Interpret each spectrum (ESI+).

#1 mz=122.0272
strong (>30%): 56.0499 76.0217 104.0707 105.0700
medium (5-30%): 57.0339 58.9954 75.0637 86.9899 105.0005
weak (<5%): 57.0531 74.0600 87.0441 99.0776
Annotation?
The ion is C3H8NO2S+. Elutes at 400 s.

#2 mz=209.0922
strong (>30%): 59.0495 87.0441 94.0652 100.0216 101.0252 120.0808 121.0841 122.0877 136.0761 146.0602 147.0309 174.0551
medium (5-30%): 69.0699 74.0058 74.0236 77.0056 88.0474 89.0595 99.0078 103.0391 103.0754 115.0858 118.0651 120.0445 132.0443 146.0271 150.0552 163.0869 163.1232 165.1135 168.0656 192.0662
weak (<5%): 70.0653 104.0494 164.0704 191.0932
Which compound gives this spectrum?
Tentatively Kynurenine, Nc1ccccc1C(=O)CC(N)C(=O)O (C10H12N2O3, [M+H]+). Confidence 0.56. Elutes at 402 s.
Assigned peaks: 59.0495 C3H7O+; 69.0699 C5H9+; 70.0653 C4H8N+; 74.0236 C2H4NO2+; 87.0441 C4H7O2+; 89.0595 C4H9O2+; 94.0652 C6H8N+; 99.0078 C4H3O3+; 103.0391 C4H7O3+; 104.0494 C7H6N+; 118.0651 C8H8N+ (loss of C2H5NO3); 120.0445 C7H6NO+ (loss of C3H7NO2); 120.0808 C8H10N+ (loss of C2H3NO3); 132.0443 C8H6NO+ (loss of C2H7NO2); 136.0761 C8H10NO+ (loss of C2H3NO2); 146.0602 C9H8NO+ (loss of CH5NO2); 147.0309 C8H5NO2+•; 150.0552 C8H8NO2+ (loss of C2H5NO); 163.0869 C9H11N2O+ (loss of CH2O2); 164.0704 C9H10NO2+ (loss of CH3NO); 168.0656 C8H10NO3+ (loss of C2H3N); 174.0551 C10H8NO2+ (loss of H2O + NH3); 192.0662 C10H10NO3+ (loss of NH3)
Candidates for C10H12N2O3 [M+H]+, with the chance of each: 56% Kynurenine, Nc1ccccc1C(=O)CC(N)C(=O)O; 44% something else

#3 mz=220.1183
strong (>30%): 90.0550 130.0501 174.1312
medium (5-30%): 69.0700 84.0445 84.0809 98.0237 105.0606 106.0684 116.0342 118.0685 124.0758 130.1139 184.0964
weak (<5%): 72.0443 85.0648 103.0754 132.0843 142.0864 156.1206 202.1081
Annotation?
The ion is C9H18NO5+. Some main peaks are unassigned, so the spectrum may be mixed. Elutes at 404 s.

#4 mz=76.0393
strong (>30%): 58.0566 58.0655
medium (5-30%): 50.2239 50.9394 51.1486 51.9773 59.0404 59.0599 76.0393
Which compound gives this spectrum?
The ion is C2H6NO2+. Some main peaks are unassigned, so the spectrum may be mixed. Elutes at 406 s.

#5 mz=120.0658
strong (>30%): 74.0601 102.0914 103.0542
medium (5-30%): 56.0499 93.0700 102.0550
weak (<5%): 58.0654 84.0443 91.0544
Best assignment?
The ion is C4H10NO3+. This scan alone may not settle the call. Elutes at 408 s.

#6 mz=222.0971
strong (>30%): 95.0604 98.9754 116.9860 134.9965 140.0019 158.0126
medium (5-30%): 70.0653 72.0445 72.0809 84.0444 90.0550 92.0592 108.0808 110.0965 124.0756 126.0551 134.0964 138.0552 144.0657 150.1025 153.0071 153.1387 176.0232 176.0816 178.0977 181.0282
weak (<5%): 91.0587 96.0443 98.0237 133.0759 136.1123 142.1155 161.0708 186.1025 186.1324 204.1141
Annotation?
The ion is C8H16NO6+. This scan alone may not settle the call. Some main peaks are unassigned, so the spectrum may be mixed. Elutes at 410 s.

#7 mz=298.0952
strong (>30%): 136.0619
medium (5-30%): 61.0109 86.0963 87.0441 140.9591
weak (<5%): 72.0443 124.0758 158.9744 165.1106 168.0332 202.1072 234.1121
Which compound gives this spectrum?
By mass alone: 136.0619 C5H6N5+, 87.0441 C4H7O2+, 86.0963 C5H12N+. Elutes at 412 s.

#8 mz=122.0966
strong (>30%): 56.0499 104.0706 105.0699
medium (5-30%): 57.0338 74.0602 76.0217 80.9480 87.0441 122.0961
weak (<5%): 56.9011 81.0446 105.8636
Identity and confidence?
The ion is C8H12N+. Elutes at 414 s.

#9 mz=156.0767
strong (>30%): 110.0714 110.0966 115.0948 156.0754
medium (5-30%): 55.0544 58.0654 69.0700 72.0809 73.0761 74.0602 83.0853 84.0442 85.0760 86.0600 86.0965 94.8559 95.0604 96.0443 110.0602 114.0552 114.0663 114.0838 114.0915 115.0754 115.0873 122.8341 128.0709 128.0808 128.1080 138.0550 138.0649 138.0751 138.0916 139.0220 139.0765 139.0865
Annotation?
C6H10N3O2+; most likely C6H9N3O2 as [M+H]+. No structure assigned. Elutes at 415 s.

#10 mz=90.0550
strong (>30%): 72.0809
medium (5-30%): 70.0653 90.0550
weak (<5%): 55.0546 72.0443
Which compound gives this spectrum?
The ion is C3H8NO2+. Some main peaks are unassigned, so the spectrum may be mixed. Elutes at 417 s.

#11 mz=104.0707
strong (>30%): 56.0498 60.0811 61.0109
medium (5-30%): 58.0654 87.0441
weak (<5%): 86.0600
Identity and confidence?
The ion is C4H10NO2+. Class: Carboxylic acids and derivatives. Confidence 1.00. Elutes at 421 s.
Assigned peaks: 56.0498 C3H6N+ (loss of CH4O2); 58.0654 C3H8N+ (loss of CH2O2); 60.0811 C3H10N+ (loss of CO2); 86.0600 C4H8NO+ (loss of H2O); 87.0441 C4H7O2+ (loss of NH3)

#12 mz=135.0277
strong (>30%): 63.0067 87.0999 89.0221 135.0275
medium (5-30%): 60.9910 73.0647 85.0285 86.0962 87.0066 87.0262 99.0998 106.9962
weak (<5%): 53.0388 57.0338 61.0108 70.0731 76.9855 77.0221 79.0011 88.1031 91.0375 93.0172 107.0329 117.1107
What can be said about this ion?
Neutral losses: CH2O2 to 89.0221. By mass alone: 85.0285 C4H5O2+. Elutes at 421 s.

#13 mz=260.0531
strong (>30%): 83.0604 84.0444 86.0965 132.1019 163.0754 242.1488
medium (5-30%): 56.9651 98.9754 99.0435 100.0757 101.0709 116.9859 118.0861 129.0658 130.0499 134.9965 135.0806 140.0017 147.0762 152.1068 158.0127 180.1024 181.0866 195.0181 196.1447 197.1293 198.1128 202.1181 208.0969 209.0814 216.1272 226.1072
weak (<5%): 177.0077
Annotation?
By mass alone: 135.0806 C9H11O+, 130.0499 C5H8NO3+, 129.0658 C5H9N2O2+, 118.0861 C5H12NO2+, 101.0709 C4H9N2O+, 100.0757 C5H10NO+, 84.0444 C4H6NO+, 83.0604 C4H7N2+. Elutes at 423 s.

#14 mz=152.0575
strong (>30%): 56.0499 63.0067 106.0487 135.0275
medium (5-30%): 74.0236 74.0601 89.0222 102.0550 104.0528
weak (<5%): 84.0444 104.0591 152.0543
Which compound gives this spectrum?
The ion is C5H6N5O+. Elutes at 423 s.

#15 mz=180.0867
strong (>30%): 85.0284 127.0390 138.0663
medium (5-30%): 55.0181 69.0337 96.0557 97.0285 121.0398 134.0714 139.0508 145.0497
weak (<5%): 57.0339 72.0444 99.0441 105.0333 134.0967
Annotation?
The ion is C6H14NO5+. Some main peaks are unassigned, so the spectrum may be mixed. Elutes at 425 s.

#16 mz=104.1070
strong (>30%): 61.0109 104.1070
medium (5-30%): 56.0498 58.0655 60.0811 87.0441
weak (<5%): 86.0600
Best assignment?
The ion is C5H14NO+. Elutes at 429 s.

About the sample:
Sample origin: Mus musculus
Acquired on: Q Exactive
Sample metadata: method: Q Exactive; 13C6-glucose labelling; material: bone marrow-derived macrophages
Study: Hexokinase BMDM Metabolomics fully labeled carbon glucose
